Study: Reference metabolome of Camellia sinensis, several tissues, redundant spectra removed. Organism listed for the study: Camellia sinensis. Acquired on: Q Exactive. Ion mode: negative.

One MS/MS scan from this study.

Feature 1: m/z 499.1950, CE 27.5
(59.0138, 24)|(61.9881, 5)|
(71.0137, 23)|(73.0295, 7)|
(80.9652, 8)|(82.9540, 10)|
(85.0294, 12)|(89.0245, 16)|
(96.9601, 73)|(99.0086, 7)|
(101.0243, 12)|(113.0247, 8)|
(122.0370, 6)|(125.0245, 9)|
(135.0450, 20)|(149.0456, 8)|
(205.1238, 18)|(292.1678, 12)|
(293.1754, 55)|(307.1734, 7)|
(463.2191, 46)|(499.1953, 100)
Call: Neutral losses: HCl to 463.2191. By mass alone: 125.0245 C6H5O3-, 113.0247 C5H5O3-, 101.0243 C4H5O3-, 99.0086 C4H3O3-, 89.0245 C3H5O3-, 85.0294 C4H5O2-, 73.0295 C3H5O2-, 71.0137 C3H3O2-, 59.0138 C2H3O2-.
